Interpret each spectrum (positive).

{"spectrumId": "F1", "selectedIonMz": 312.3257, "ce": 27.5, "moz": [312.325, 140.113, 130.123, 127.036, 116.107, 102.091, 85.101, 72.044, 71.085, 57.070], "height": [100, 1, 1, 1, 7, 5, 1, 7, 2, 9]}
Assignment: Likely N,N-dimethyloctadecanamide, CCCCCCCCCCCCCCCCCC(=O)N(C)C or a close isomer (C20H41NO, [M+H]+).
Chance of each structure for C20H41NO [M+H]+: 0.71 N,N-dimethyloctadecanamide, CCCCCCCCCCCCCCCCCC(=O)N(C)C; 0.29 not listed

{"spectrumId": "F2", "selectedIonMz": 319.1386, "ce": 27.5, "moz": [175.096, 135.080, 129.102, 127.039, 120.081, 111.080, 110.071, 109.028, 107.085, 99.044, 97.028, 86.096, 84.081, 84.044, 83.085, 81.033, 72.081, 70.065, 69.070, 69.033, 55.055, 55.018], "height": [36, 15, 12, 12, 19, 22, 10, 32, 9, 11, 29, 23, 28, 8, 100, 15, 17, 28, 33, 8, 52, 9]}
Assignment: Fragments with one fitting formula: 83.085 C6H11+, 69.070 C5H9+, 55.055 C4H7+.

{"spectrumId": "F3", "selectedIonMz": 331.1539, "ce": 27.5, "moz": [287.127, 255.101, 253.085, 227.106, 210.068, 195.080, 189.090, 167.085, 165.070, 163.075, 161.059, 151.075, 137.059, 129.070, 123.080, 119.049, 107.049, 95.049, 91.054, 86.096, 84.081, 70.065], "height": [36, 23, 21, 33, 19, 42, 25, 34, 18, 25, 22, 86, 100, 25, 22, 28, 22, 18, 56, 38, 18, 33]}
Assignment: Fragments with one fitting formula: 91.054 C7H7+, 86.096 C5H12N+, 70.065 C4H8N+. Often a marker: 91.054 (benzyl or tropylium), 86.096 (leucine or isoleucine immonium), 70.065 (proline immonium); isomers are possible.

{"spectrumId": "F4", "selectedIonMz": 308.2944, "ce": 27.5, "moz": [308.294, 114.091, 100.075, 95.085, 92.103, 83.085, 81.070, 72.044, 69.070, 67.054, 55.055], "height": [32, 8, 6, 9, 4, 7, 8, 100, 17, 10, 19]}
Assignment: Assigned ions: 72.044 C3H6NO+, 69.070 C5H9+, 67.054 C5H7+, 55.055 C4H7+. Tentatively the lipid FA 18:2 amide of dimethylamine (C20H37NO, [M+H]+).

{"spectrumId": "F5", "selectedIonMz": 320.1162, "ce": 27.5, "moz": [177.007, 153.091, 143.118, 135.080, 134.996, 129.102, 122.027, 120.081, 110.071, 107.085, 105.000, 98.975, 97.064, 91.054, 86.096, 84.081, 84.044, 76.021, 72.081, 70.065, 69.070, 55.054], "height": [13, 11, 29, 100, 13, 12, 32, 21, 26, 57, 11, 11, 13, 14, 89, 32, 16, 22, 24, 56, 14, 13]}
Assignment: Fragments with one fitting formula: 135.080 C9H11O+, 107.085 C8H11+, 86.096 C5H12N+. Often a marker: 86.096 (leucine or isoleucine immonium); isomers are possible.

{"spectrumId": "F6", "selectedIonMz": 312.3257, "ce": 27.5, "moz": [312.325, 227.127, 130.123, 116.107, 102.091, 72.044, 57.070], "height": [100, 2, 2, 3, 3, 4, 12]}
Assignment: Assigned ions: 72.044 C3H6NO+, 57.070 C4H9+. Likely N,N-dimethyloctadecanamide, CCCCCCCCCCCCCCCCCC(=O)N(C)C or a close isomer (C20H41NO, [M+H]+).
Chance of each structure for C20H41NO [M+H]+: 0.70 N,N-dimethyloctadecanamide, CCCCCCCCCCCCCCCCCC(=O)N(C)C; 0.30 not listed

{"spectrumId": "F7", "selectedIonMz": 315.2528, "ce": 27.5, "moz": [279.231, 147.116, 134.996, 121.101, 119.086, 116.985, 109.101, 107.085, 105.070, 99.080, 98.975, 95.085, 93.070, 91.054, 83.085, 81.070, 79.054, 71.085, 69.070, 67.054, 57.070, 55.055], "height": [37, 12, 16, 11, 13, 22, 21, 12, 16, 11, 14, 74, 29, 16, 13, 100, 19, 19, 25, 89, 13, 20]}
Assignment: Fragments: 279.231 C18H31O2+, 95.085 C7H11+, 93.070 C7H9+, 81.070 C6H9+, 69.070 C5H9+, 67.054 C5H7+. C18H35O4+; most likely C18H34O4 as [M+H]+. No structure assigned. Likely class: Fatty Acyls.

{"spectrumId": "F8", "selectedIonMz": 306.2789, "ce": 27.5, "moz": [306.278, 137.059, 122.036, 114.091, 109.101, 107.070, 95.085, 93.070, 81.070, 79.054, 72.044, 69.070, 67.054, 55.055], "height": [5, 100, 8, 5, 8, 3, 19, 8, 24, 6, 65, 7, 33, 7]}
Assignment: Fragment formulas: 72.044 C3H6NO+, 67.054 C5H7+. The ion is C20H36NO+.

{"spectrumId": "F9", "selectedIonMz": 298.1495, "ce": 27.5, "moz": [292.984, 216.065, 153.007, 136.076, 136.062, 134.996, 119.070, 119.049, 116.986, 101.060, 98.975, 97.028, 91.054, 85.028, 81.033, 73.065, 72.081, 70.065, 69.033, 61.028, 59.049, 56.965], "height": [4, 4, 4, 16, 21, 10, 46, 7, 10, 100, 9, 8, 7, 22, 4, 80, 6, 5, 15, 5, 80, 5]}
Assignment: Peaks explained: 101.060 C5H9O2+, 59.049 C3H7O+. Tentative composition C11H24NO8+.
Chance of each structure for C11H20O8 [M+NH4]+: 0.07 COC(=O)CCCOC1OC(CO)C(O)C(O)C1O; 0.07 CC(COC1OC(CO)C(O)C(O)C1O)CC(=O)O; 0.05 COC(=O)CC(C)OC1OC(CO)C(O)C(O)C1O; 0.81 not listed

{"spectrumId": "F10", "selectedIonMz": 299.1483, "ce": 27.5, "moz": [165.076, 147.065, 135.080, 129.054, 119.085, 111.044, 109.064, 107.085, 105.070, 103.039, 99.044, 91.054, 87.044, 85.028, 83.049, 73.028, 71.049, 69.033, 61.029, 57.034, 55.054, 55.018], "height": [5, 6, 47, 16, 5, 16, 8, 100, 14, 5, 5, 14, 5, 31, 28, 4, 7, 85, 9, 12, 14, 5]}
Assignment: Main product ions: 135.080 C9H11O+, 111.044 C6H7O2+, 107.085 C8H11+, 85.028 C4H5O2+, 83.049 C5H7O+, 69.033 C4H5O+. C15H23O6+; most likely C15H22O6 as [M+H]+. No structure assigned.

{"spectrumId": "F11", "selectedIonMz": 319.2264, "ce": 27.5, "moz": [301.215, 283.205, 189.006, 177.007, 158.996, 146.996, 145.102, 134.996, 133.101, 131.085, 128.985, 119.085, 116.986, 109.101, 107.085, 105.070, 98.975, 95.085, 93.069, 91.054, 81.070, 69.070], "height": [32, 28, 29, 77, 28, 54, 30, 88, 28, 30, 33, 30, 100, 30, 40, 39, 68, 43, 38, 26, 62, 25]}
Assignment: Fragment formulas: 107.085 C8H11+, 95.085 C7H11+, 81.070 C6H9+. C20H31O3+; most likely C20H30O3 as [M+H]+. No structure assigned.

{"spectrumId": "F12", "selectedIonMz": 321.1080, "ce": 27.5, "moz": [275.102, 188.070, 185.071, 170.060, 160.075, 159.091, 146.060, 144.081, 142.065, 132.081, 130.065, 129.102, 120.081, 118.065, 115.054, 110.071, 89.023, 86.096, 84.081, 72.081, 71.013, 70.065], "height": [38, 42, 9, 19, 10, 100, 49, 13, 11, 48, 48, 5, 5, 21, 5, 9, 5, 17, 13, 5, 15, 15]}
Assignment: Main product ions: 159.091 C10H11N2+, 146.060 C9H8NO+, 130.065 C9H8N+. [M+H]+ of C15H16N2O6; a weak lead is O=C(CC(O)C(=O)O)NC(Cc1c[nH]c2ccccc12)C(=O)O or something close to it.
Chance of each structure for C15H16N2O6 [M+H]+: 0.21 O=C(CC(O)C(=O)O)NC(Cc1c[nH]c2ccccc12)C(=O)O; 0.79 not listed

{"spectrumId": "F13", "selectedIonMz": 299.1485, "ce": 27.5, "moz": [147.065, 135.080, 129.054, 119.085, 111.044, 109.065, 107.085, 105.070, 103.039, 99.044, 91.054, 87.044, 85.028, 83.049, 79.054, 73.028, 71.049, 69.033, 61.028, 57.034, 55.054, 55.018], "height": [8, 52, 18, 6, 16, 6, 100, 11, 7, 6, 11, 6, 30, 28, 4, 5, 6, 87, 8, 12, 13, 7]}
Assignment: Fragment formulas: 135.080 C9H11O+, 107.085 C8H11+, 69.033 C4H5O+. C15H23O6+; most likely C15H22O6 as [M+H]+. No structure assigned.

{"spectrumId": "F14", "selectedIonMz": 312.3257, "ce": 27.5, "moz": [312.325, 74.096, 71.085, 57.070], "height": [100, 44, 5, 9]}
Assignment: Assigned ions: 74.096 C4H12N+, 71.085 C5H11+, 57.070 C4H9+. [M+H]+ of C20H41NO; a weak lead is N,N-diethylhexadecanamide, CCCCCCCCCCCCCCCC(=O)N(CC)CC or something close to it.
Chance of each structure for C20H41NO [M+H]+: 0.69 N,N-diethylhexadecanamide, CCCCCCCCCCCCCCCC(=O)N(CC)CC; 0.31 not listed

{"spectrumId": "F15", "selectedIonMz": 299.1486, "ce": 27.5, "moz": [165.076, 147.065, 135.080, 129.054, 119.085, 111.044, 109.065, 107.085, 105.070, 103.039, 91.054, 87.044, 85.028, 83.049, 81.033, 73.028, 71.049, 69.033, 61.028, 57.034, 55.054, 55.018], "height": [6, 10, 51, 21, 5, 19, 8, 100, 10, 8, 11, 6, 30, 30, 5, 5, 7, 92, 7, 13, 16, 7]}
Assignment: Fragment formulas: 135.080 C9H11O+, 107.085 C8H11+, 85.028 C4H5O2+, 69.033 C4H5O+. C15H23O6+; most likely C15H22O6 as [M+H]+. No structure assigned.

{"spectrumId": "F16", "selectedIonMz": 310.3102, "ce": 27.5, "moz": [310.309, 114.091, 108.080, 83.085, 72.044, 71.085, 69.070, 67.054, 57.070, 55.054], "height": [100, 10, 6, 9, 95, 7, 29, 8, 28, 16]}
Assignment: Fragment formulas: 72.044 C3H6NO+, 69.070 C5H9+, 57.070 C4H9+. Tentatively the lipid FA 18:1 amide of dimethylamine (C20H39NO, [M+H]+).

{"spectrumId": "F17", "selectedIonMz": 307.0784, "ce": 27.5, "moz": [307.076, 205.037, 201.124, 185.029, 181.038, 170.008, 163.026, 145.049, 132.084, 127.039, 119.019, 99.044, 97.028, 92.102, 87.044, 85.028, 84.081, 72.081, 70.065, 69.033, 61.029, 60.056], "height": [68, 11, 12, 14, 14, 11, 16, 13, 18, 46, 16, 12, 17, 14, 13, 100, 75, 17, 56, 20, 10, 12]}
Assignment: Fragments with one fitting formula: 85.028 C4H5O2+, 84.081 C5H10N+, 70.065 C4H8N+. Often a marker: 84.081 (lysine or pipecolate immonium), 70.065 (proline immonium); isomers are possible.

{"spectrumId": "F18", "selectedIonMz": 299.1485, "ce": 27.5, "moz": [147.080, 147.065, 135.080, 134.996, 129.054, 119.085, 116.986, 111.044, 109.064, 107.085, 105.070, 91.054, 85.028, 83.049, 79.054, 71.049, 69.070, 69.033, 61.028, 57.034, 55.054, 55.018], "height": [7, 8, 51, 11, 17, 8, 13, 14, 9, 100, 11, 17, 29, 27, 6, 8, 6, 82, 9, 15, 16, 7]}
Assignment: Assigned ions: 135.080 C9H11O+, 107.085 C8H11+, 85.028 C4H5O2+, 69.033 C4H5O+. C15H23O6+; most likely C15H22O6 as [M+H]+. No structure assigned.

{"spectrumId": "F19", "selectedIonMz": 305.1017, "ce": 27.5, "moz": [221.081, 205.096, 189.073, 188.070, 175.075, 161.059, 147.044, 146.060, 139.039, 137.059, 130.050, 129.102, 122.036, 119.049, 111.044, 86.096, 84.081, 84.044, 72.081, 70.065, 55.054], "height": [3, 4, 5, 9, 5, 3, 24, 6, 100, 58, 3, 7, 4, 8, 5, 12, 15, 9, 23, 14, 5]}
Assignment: Fragments with one fitting formula: 139.039 C7H7O3+, 84.081 C5H10N+, 72.081 C4H10N+.

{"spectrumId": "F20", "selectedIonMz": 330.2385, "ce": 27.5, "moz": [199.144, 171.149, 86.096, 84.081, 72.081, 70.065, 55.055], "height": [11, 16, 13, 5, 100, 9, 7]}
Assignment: Main product ions: 199.144 C10H19N2O2+, 171.149 C9H19N2O+, 86.096 C5H12N+, 72.081 C4H10N+. C16H32N3O4+; most likely C16H31N3O4 as [M+H]+. No structure assigned.
Chance of each structure for C16H31N3O4 [M+H]+: 0.29 Val-Val-Leu, CC(C)CC(NC(=O)C(NC(=O)C(N)C(C)C)C(C)C)C(=O)O; 0.18 Val-Val-Ile, CCC(C)C(NC(=O)C(NC(=O)C(N)C(C)C)C(C)C)C(=O)O; 0.53 not listed

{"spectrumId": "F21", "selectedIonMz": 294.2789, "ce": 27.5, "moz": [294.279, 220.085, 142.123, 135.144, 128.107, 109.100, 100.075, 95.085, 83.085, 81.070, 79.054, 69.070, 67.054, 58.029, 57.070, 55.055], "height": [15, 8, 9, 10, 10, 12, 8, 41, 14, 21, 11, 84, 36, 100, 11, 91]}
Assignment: Fragment formulas: 95.085 C7H11+, 69.070 C5H9+, 58.029 C2H4NO+, 55.055 C4H7+. Tentatively the lipid FA 18:2 amide of methylamine (C19H35NO, [M+H]+).

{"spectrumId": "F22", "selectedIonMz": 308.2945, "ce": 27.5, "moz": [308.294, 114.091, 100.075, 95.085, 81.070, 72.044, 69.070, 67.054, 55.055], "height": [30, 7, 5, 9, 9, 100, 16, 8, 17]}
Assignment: Peaks explained: 95.085 C7H11+, 81.070 C6H9+, 72.044 C3H6NO+, 69.070 C5H9+, 67.054 C5H7+, 55.055 C4H7+. Tentatively the lipid FA 18:2 amide of dimethylamine (C20H37NO, [M+H]+).

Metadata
Study organism: Manihot esculenta
Mass spectrometer: Q Exactive
Data set: Reference metabolome of Manihot esculenta, several tissues, redundant spectra removed
